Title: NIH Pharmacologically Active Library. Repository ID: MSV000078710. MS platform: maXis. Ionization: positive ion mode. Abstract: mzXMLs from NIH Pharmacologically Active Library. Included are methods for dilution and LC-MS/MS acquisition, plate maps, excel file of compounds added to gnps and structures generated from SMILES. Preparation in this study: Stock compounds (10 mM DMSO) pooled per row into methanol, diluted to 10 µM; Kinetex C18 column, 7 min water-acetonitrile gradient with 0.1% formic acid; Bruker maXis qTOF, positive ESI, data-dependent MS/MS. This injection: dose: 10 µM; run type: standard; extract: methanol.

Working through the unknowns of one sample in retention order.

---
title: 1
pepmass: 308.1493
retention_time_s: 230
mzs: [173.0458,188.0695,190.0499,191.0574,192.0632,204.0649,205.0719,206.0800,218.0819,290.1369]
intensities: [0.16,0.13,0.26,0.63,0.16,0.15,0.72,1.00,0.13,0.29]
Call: Tentatively Foliosidine, COc1cc(=O)n(C)c2c(OCC(O)C(C)(C)O)cccc12 or a related isomer (C16H21NO5, [M+H]+). Class: Quinolines and derivatives. (p = 0.65).
Assigned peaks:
  290.1369: C16H20NO4+ (loss of H2O)
  218.0819: C12H12NO3+ (loss of C4H10O2)
  206.0800: C11H12NO3+ (loss of C5H10O2)
  204.0649: C11H10NO3+ (loss of C5H12O2)
  190.0499: C10H8NO3+ (loss of C6H14O2)
  188.0695: C11H10NO2+ (loss of C5H12O3)
  173.0458: C7H9O5+ (loss of C9H13N)
Possible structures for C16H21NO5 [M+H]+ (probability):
  Foliosidine, COc1cc(=O)n(C)c2c(OCC(O)C(C)(C)O)cccc12: 41%
  other: 59%

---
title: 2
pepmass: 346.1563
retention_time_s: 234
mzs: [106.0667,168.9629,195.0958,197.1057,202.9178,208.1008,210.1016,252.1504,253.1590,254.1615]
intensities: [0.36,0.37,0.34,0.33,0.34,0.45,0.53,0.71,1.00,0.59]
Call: Likely CCS(=O)(=O)Nc1cccc(C(=C2CCCCC2)c2c[nH]cn2)c1 (C18H23N3O2S, [M+H]+). (p = 0.82).
Assigned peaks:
  254.1615: C16H20N3+ from *Nc1cccc(C(=C2CCCCC2)c2c[nH]cn2)c1
  210.1016: C13H12N3+ (loss of C5H12O2S)
  197.1057: C13H13N2+ (loss of C5H11NO2S)
  195.0958: C10H15N2S+ (loss of C8H9NO2)
Possible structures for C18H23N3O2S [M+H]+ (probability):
  CCS(=O)(=O)Nc1cccc(C(=C2CCCCC2)c2c[nH]cn2)c1: 82%
  other: 18%

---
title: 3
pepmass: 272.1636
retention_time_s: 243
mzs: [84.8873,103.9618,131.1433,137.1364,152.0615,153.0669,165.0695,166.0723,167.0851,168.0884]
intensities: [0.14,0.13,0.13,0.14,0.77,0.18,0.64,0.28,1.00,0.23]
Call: Composition C17H22NO2+; not identified further. Some main peaks are unassigned, so the spectrum may be mixed.

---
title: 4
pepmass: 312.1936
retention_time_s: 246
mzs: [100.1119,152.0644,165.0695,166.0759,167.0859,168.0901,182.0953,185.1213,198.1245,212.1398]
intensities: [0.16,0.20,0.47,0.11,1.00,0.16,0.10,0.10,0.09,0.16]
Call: Tentatively Adiphenine, CCN(CC)CCOC(=O)C(c1ccccc1)c1ccccc1 (C20H25NO2, [M+H]+). Class: Benzene and substituted derivatives. (p = 0.58).
Assigned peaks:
  182.0953: C13H12N+ (loss of C7H14O2)
  167.0859: C13H11+ (loss of C7H15NO2)
  165.0695: C13H9+ (loss of C7H17NO2)
  100.1119: C6H14N+
Possible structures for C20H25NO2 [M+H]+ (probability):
  Adiphenine, CCN(CC)CCOC(=O)C(c1ccccc1)c1ccccc1: 58%
  other: 42%

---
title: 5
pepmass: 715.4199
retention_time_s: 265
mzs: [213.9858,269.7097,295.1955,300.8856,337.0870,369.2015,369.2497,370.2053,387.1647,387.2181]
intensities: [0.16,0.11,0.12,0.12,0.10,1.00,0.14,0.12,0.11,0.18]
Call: Ion formula probably C42H60NaO8+. This scan alone may not settle the call. (p = 0.79).
Assigned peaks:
  387.2181: C23H31O5+
  369.2497: C17H37O8+

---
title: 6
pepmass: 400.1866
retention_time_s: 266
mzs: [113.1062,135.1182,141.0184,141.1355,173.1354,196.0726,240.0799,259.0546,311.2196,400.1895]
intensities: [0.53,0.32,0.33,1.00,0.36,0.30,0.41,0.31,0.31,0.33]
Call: Composition C22H30N3S2+; not identified further. Some main peaks are unassigned, so the spectrum may be mixed.

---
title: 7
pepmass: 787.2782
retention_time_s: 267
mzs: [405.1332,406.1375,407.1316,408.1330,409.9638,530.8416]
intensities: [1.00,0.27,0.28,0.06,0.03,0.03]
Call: Ion formula probably C44H46Cl2N4NaO4+. Another ion of the same compound would help confirm this. (p = 0.62)

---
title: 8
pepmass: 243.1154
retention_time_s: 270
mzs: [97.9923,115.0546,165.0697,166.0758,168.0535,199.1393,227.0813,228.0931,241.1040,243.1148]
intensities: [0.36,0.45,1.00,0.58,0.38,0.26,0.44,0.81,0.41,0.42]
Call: Ion formula probably C19H15+. This scan alone may not settle the call. Some main peaks are unassigned, so the spectrum may be mixed.

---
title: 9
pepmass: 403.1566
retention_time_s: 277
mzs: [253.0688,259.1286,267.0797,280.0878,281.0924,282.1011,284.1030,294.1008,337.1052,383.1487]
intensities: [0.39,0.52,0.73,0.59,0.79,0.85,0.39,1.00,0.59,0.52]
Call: Ion formula probably C22H25ClFN2O2+. (p = 0.58).
Assigned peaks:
  383.1487: C22H24ClN2O2+ (loss of HF)
  337.1052: C20H18ClN2O+ (loss of C2H7FO)
  294.1008: C19H17ClN+ (loss of C3H8FNO2)
  282.1011: C18H17ClN+ (loss of C4H8FNO2)
  267.0797: C17H12FO2+ (loss of C5H13ClN2)
Possible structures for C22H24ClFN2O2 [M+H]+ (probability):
  CCOC(=O)N1CCC(C2(F)c3ccc(Cl)cc3CCc3cccnc32)CC1: 38%
  other: 62%

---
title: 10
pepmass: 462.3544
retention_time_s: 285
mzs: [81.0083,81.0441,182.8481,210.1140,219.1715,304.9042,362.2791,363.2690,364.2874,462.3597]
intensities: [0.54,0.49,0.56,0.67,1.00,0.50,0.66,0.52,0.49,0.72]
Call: Ion formula probably C28H48NO4+. This scan alone may not settle the call. Some main peaks are unassigned, so the spectrum may be mixed.

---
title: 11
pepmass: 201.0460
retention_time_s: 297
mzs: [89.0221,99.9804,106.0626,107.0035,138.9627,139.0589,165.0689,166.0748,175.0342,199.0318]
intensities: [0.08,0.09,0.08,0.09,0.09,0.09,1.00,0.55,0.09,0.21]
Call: Ion formula probably C13H10Cl+. (p = 0.68).
Assigned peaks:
  165.0689: C13H9+ (loss of HCl)
Possible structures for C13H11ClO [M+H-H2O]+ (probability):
  4-Chlorobenzhydrol, OC(c1ccccc1)c1ccc(Cl)cc1: 12%
  other: 88%

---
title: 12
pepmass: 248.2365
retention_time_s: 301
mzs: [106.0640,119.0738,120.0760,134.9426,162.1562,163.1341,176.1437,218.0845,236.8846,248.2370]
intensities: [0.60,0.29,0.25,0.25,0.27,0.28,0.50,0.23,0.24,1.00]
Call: Ion formula probably C17H30N+. Some main peaks are unassigned, so the spectrum may be mixed.

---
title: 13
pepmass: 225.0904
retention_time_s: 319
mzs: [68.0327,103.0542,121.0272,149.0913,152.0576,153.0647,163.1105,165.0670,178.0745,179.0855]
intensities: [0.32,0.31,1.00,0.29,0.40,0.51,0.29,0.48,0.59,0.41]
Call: Composition C15H13O2+; not identified further. Some main peaks are unassigned, so the spectrum may be mixed.

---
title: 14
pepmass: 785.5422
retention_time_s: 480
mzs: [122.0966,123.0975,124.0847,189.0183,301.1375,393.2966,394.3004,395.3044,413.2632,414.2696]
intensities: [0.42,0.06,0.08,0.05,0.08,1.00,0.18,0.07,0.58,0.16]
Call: Ion formula probably C48H74NaO7+. Another ion of the same compound would help confirm this. (p = 0.59).
Assigned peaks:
  301.1375: C16H22NaO4+

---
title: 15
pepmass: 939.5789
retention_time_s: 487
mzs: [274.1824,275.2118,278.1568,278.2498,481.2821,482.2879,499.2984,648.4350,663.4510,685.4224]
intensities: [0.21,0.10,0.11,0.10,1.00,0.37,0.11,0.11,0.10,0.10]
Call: Tentatively bis(2,4-ditert-butylphenyl) hydrogen phosphite, CC(C)(C)c1ccc(OP(O)Oc2ccc(C(C)(C)C)cc2C(C)(C)C)c(C(C)(C)C)c1 (C28H43O3P, [2M+Na]+). Class: Benzene and substituted derivatives. Another ion of the same compound would help confirm this. (p = 0.53)

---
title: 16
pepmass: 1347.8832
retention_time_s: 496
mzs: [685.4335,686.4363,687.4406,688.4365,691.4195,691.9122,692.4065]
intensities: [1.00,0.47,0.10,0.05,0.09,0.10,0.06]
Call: Ion formula probably C84H126NaO8P2+. Another ion of the same compound would help confirm this. Some main peaks are unassigned, so the spectrum may be mixed.
